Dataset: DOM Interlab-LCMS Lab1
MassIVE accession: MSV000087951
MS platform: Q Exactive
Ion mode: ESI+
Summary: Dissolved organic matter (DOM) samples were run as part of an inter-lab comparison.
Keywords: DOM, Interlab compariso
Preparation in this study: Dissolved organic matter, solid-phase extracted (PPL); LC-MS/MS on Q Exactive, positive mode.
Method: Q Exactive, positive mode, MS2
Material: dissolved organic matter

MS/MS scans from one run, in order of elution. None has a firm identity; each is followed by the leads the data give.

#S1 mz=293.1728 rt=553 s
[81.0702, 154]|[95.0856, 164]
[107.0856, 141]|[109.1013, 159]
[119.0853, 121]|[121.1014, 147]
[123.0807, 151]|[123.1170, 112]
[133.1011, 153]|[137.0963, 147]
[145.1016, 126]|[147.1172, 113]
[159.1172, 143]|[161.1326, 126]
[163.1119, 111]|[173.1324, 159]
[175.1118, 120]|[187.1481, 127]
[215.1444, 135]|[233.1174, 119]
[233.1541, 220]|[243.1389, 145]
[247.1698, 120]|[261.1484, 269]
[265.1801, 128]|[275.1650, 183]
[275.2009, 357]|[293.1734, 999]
The ion is C15H26NaO4+. Another ion of the same compound would help confirm this.
Fragment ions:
293.1734: C15H26NaO4+ (precursor)
233.1541: C15H21O2+ (loss of H5NaO2)
187.1481: C14H19+
175.1118: C12H15O+
173.1324: C13H17+
163.1119: C11H15O+
161.1326: C12H17+
159.1172: C12H15+
147.1172: C11H15+
145.1016: C11H13+
137.0963: C9H13O+
133.1011: C10H13+
123.1170: C9H15+
123.0807: C8H11O+
121.1014: C9H13+
119.0853: C9H11+
109.1013: C8H13+
107.0856: C8H11+
95.0856: C7H11+
81.0702: C6H9+

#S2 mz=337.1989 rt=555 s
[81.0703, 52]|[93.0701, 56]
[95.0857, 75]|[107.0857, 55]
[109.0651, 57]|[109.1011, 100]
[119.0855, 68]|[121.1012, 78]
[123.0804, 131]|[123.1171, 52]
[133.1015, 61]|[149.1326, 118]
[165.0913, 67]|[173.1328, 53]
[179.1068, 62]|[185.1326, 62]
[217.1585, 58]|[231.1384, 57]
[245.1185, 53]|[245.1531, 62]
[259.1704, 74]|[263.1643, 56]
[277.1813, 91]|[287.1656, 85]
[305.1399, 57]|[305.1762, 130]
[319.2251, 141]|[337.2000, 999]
Ion C17H30NaO5+, likely [M+Na]+ of C17H30O5; structure open. Another ion of the same compound would help confirm this.
Fragment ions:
337.2000: C17H30NaO5+ (precursor)
263.1643: C16H23O3+ (loss of CH7NaO2)
259.1704: C17H23O2+ (loss of H7NaO3)
245.1531: C16H21O2+ (loss of CH9NaO3)
231.1384: C15H19O2+
217.1585: C15H21O+
185.1326: C14H17+
179.1068: C11H15O2+
173.1328: C13H17+
165.0913: C10H13O2+
149.1326: C11H17+
133.1015: C10H13+
123.1171: C9H15+
123.0804: C8H11O+
121.1012: C9H13+
119.0855: C9H11+
109.1011: C8H13+
109.0651: C7H9O+
107.0857: C8H11+
95.0857: C7H11+
93.0701: C7H9+
81.0703: C6H9+

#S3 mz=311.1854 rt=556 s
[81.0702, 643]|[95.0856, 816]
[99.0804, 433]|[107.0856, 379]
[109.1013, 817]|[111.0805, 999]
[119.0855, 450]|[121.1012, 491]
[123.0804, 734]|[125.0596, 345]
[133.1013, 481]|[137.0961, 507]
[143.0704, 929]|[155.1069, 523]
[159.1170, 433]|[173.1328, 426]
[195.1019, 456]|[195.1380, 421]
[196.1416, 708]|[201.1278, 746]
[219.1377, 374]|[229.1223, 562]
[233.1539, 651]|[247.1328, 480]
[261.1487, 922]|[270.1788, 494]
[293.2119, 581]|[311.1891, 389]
Ion C17H27O5+, likely [M+H]+ of C17H26O5; structure open.
Fragment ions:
311.1891: C17H27O5+ (precursor)
261.1487: C16H21O3+ (loss of CH6O2)
247.1328: C15H19O3+ (loss of C2H8O2)
233.1539: C15H21O2+ (loss of C2H6O3)
229.1223: C15H17O2+ (loss of C2H10O3)
219.1377: C14H19O2+ (loss of C3H8O3)
201.1278: C14H17O+
195.1380: C12H19O2+
195.1019: C11H15O3+
173.1328: C13H17+
159.1170: C12H15+
155.1069: C9H15O2+
143.0704: C7H11O3+
137.0961: C9H13O+
133.1013: C10H13+
125.0596: C7H9O2+
123.0804: C8H11O+
121.1012: C9H13+
119.0855: C9H11+
111.0805: C7H11O+
109.1013: C8H13+
107.0856: C8H11+
99.0804: C6H11O+
95.0856: C7H11+
81.0702: C6H9+

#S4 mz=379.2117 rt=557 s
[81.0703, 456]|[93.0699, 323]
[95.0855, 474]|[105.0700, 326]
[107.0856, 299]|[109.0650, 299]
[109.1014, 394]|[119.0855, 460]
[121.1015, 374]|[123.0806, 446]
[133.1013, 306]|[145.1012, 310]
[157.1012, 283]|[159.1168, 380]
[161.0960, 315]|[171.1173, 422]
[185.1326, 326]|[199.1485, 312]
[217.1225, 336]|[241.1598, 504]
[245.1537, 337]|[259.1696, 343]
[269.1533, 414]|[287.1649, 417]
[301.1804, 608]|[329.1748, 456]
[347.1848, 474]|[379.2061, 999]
Ion C21H31O6+, likely [M+H]+ of C21H30O6; structure open.
Fragment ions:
347.1848: C20H27O5+ (loss of CH4O)
329.1748: C20H25O4+ (loss of CH6O2)
301.1804: C19H25O3+ (loss of C2H6O3)
287.1649: C18H23O3+ (loss of C3H8O3)
269.1533: C18H21O2+
259.1696: C17H23O2+
245.1537: C16H21O2+
241.1598: C17H21O+
217.1225: C14H17O2+
199.1485: C15H19+
185.1326: C14H17+
171.1173: C13H15+
161.0960: C11H13O+
159.1168: C12H15+
157.1012: C12H13+
145.1012: C11H13+
133.1013: C10H13+
123.0806: C8H11O+
121.1015: C9H13+
119.0855: C9H11+
109.1014: C8H13+
109.0650: C7H9O+
107.0856: C8H11+
105.0700: C8H9+
95.0855: C7H11+
93.0699: C7H9+
81.0703: C6H9+

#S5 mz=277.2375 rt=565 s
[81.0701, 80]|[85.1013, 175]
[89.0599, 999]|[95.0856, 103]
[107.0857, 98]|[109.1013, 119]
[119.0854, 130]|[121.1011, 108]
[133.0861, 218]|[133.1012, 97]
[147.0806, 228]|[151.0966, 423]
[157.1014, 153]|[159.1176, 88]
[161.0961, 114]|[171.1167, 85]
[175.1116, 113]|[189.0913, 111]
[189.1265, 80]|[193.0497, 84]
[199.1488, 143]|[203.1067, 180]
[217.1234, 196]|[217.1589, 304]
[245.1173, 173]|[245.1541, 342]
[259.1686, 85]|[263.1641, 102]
Tentatively 2-[2-(2-nonoxyethoxy)ethoxy]ethanol, CCCCCCCCCOCCOCCOCCO or a related isomer (C15H32O4, [M+H]+).
Candidates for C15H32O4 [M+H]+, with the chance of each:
2-[2-(2-nonoxyethoxy)ethoxy]ethanol, CCCCCCCCCOCCOCCOCCO: 25%
none of these: 75%
Fragment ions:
151.0966: C6H15O4+
133.1012: C10H13+
121.1011: C9H13+
119.0854: C9H11+
109.1013: C8H13+
107.0857: C8H11+
95.0856: C7H11+
85.1013: C6H13+
81.0701: C6H9+

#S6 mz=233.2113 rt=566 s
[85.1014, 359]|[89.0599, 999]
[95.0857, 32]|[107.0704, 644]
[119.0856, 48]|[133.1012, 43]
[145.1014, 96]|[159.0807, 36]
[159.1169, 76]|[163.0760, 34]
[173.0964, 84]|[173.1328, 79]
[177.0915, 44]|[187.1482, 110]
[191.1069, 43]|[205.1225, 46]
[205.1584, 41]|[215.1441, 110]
Ion C13H29O3+, likely [M+H]+ of C13H28O3; structure open. This scan alone may not settle the call.
Fragment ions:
107.0704: C4H11O3+
85.1014: C6H13+

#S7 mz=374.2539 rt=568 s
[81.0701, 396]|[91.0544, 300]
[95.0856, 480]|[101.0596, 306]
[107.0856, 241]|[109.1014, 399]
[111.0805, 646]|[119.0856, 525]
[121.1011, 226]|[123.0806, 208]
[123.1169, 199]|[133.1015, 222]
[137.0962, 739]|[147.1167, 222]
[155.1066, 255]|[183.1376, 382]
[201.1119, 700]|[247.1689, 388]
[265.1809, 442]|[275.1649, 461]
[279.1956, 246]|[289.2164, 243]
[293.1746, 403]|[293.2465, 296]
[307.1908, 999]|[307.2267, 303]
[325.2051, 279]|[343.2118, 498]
Best ion formula, uncertain: C19H36NO6+.
Fragment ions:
343.2118: C18H31O6+ (loss of CH5N)
307.1908: C18H27O4+ (loss of CH9NO2)
293.1746: C17H25O4+ (loss of C2H11NO2)
279.1956: C17H27O3+ (loss of C2H9NO3)
275.1649: C17H23O3+ (loss of C2H13NO3)
265.1809: C16H25O3+
247.1689: C16H23O2+
201.1119: C10H17O4+
183.1376: C11H19O2+
155.1066: C9H15O2+
147.1167: C11H15+
137.0962: C9H13O+
133.1015: C10H13+
123.1169: C9H15+
123.0806: C8H11O+
121.1011: C9H13+
119.0856: C9H11+
111.0805: C7H11O+
109.1014: C8H13+
107.0856: C8H11+
101.0596: C5H9O2+
95.0856: C7H11+
91.0544: C7H7+
81.0701: C6H9+

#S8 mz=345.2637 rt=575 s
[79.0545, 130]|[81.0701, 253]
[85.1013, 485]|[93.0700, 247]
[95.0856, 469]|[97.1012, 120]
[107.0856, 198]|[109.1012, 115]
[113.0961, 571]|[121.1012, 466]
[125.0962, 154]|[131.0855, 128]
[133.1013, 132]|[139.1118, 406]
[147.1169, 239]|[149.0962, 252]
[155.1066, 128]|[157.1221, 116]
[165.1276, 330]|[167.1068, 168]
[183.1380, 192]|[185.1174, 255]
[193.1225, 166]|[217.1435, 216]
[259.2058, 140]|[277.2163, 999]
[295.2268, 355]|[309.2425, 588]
Tentatively the lipid FA 18:1;O3 methyl ester (C19H36O5, [M+H]+).
Fragment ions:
309.2425: C19H33O3+ (loss of 2 H2O)
295.2268: C18H31O3+ (loss of CH6O2)
277.2163: C18H29O2+ (loss of CH8O3)
259.2058: C18H27O+ (loss of CH10O4)
217.1435: C11H21O4+
185.1174: C10H17O3+
183.1380: C11H19O2+
167.1068: C10H15O2+
165.1276: C11H17O+
157.1221: C9H17O2+
155.1066: C9H15O2+
149.0962: C10H13O+
147.1169: C11H15+
139.1118: C9H15O+
133.1013: C10H13+
131.0855: C10H11+
125.0962: C8H13O+
121.1012: C9H13+
113.0961: C7H13O+
109.1012: C8H13+
107.0856: C8H11+
97.1012: C7H13+
95.0856: C7H11+
93.0700: C7H9+
85.1013: C6H13+
81.0701: C6H9+
79.0545: C6H7+
